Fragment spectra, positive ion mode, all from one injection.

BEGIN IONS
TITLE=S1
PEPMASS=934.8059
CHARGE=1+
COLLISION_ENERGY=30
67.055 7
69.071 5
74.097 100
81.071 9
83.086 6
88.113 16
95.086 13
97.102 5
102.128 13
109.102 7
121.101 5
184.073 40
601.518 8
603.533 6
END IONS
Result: Fragments with one fitting formula: 121.101 C9H13+, 109.102 C8H13+, 102.128 C6H16N+, 95.086 C7H11+, 88.113 C5H14N+, 83.086 C6H11+, 81.071 C6H9+, 74.097 C4H12N+, 67.055 C5H7+. No formula scored well. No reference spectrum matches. It comes off at 26.3 min.

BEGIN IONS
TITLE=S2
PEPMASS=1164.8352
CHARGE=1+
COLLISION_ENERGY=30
252.268 11 C17H34N+
264.268 100 C18H34N+
282.279 14 C18H36NO+
END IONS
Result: [M+H]+ of C62H117NO18; a weak lead is iGb3Cer d18:1/26:0, CCCCCCCCCCCCCC=CC(O)C(COC1OC(CO)C(OC2OC(CO)C(O)C(OC3OC(CO)C(O)C(O)C3O)C2O)C(O)C1O)NC(=O)CCCCCCCCCCCCCCCCCCCCCCCCC or something close to it. Likely class: Sphingolipids. It comes off at 26.4 min.
Structure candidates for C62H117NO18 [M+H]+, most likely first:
- iGb3Cer d18:1/26:0, CCCCCCCCCCCCCC=CC(O)C(COC1OC(CO)C(OC2OC(CO)C(O)C(OC3OC(CO)C(O)C(O)C3O)C2O)C(O)C1O)NC(=O)CCCCCCCCCCCCCCCCCCCCCCCCC (14%)
- CCCCCCCCCCCCCC=CC(O)C(COC1OC(COC2OC(CO)C(OC3OC(CO)C(O)C(O)C3O)C(O)C2O)C(O)C(O)C1O)NC(=O)CCCCCCCCCCCCCCCCCCCCCCCCC (9%)
- CCCCCCCCCCCCCC=CC(O)C(COC1OC(CO)C(OC2OC(CO)C(OC3OC(CO)C(O)C(O)C3O)C(O)C2O)C(O)C1O)NC(=O)CCCCCCCCCCCCCCCCCCCCCCCCC (7%)
- none of these (70%)

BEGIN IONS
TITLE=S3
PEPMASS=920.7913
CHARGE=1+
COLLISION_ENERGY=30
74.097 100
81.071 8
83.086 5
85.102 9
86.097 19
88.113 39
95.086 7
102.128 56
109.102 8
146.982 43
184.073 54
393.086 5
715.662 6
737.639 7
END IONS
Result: Fragments with one fitting formula: 109.102 C8H13+, 102.128 C6H16N+, 95.086 C7H11+, 88.113 C5H14N+, 86.097 C5H12N+, 85.102 C6H13+, 83.086 C6H11+, 81.071 C6H9+, 74.097 C4H12N+. No formula scored well. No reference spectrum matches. It comes off at 26.4 min.

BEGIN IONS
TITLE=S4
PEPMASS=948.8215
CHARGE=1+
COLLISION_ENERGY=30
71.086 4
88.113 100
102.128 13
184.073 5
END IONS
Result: Fragments with one fitting formula: 102.128 C6H16N+, 88.113 C5H14N+. No formula scored well. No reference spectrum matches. It comes off at 26.4 min.

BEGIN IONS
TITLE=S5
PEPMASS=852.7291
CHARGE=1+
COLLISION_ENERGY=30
69.071 16 C5H9+
71.086 40 C5H11+
81.071 22 C6H9+
83.086 20 C6H11+
85.102 16 C6H13+
95.086 35 C7H11+
97.102 17 C7H13+
101.060 82 C5H9O2+
109.102 22 C8H13+
111.044 77 C6H7O2+
129.055 100 C6H9O3+
147.065 58 C6H11O4+
185.081 24 C9H13O4+
577.519 70 C37H69O4+
END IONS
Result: Tentative composition C51H98NO8+. It comes off at 26.4 min.

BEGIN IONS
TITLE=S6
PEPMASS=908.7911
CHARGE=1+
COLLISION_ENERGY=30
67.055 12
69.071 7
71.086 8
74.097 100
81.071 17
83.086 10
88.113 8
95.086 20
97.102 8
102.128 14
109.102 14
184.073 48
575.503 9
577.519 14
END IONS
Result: Fragments with one fitting formula: 109.102 C8H13+, 102.128 C6H16N+, 97.102 C7H13+, 95.086 C7H11+, 88.113 C5H14N+, 83.086 C6H11+, 81.071 C6H9+, 74.097 C4H12N+, 71.086 C5H11+, 69.071 C5H9+, 67.055 C5H7+. No formula scored well. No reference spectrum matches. It comes off at 26.4 min.

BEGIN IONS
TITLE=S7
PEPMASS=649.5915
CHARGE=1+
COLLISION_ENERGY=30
81.070 42 C6H9+
95.086 60 C7H11+
97.102 35 C7H13+
102.128 33
109.102 37 C8H13+
111.117 35 C8H15+
147.117 53 C11H15+
159.117 50 C12H15+
161.132 45 C12H17+
187.148 37 C14H19+
199.148 36 C15H19+
213.163 69 C16H21+
273.257 36 C20H33+
367.336 100 C27H43+
END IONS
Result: Tentative composition C45H77O2+. It comes off at 26.4 min.

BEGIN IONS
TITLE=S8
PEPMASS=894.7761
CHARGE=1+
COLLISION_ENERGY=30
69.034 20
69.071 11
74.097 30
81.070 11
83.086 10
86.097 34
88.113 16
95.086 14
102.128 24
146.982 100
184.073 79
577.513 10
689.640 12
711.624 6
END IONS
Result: Fragments with one fitting formula: 102.128 C6H16N+, 95.086 C7H11+, 88.113 C5H14N+, 86.097 C5H12N+, 83.086 C6H11+, 81.070 C6H9+, 74.097 C4H12N+, 69.071 C5H9+, 69.034 C4H5O+. No formula scored well. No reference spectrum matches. It comes off at 26.4 min.

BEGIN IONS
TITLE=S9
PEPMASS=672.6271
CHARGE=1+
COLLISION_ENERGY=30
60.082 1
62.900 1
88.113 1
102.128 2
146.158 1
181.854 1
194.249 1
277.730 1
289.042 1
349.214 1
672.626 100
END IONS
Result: Composition C42H83NNaO3+; not identified further. Another ion of the same compound would help confirm this. It comes off at 26.4 min.

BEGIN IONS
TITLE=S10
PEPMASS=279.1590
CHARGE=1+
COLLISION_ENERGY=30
57.071 7 C4H9+
149.023 100 C8H5O3+ loss of C8H18O
END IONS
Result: Likely formula C16H22O4 ([M+H]+, ion C16H23O4+). Likely class: Benzene and substituted derivatives. It comes off at 26.4 min.
Structure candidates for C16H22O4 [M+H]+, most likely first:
- Dibutyl phthalate, CCCCOC(=O)c1ccccc1C(=O)OCCCC (30%)
- Diisobutyl phthalate, CC(C)COC(=O)c1ccccc1C(=O)OCC(C)C (11%)
- none of these (59%)

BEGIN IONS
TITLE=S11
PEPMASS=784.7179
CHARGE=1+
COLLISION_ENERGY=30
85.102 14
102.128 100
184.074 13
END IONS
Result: Fragments with one fitting formula: 102.128 C6H16N+, 85.102 C6H13+. No formula scored well. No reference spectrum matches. It comes off at 26.4 min.

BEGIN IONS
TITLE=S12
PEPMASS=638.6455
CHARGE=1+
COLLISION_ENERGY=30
60.045 47 C2H6NO+
74.097 33 C4H12N+
83.086 12 C6H11+
85.102 10 C6H13+
88.113 33 C5H14N+
95.086 13 C7H11+
102.128 81 C6H16N+
109.102 11 C8H13+
266.284 47 C18H36N+
284.295 69 C18H38NO+
298.310 29 C19H40NO+
340.357 14 C22H46NO+
354.373 36 C23H48NO+
620.634 100 C41H82NO2+ loss of H2O
END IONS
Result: Tentatively the lipid Cer 41:0;O2 (C41H83NO3, [M+H]+). It comes off at 26.5 min.

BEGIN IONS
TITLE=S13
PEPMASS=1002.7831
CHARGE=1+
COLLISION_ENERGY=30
252.269 11 C17H34N+
264.268 100 C18H34N+
282.279 14 C18H36NO+
END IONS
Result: Tentatively the lipid Hex2Cer 44:1;O2 (C56H107NO13, [M+H]+). It comes off at 26.5 min.

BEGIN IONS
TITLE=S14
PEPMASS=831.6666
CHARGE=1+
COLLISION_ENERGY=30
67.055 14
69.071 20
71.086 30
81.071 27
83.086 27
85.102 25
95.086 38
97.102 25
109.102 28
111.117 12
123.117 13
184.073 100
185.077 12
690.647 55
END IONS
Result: Composition C47H93NO8P+; not identified further. Likely class: Glycerophospholipids. What was isolated is the M+1 isotope of that ion. It comes off at 26.5 min.

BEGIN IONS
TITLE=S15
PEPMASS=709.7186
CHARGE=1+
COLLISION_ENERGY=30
59.061 9 C2H7N2+
252.269 11 C17H34N+
264.269 100 C18H34N+
282.279 15 C18H36NO+
END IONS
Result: Likely formula C45H89NO3 ([M+NH4]+, ion C45H93N2O3+). It comes off at 26.5 min.

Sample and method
Organism: Homo sapiens
MS platform: Thermo Q Exactive Orbitrap
Sample: material: pancreatic cancer cells; extract: methanol/MTBE/water lipid extraction (upper MTBE phase); strain: MiaPaCa-2; chromatography: Reversed phase; Cadenza CD-C18 HPLC column (3.0 μm) 2.0 mm i.d. x 150 mm length (Imtakt, CD025)
Study: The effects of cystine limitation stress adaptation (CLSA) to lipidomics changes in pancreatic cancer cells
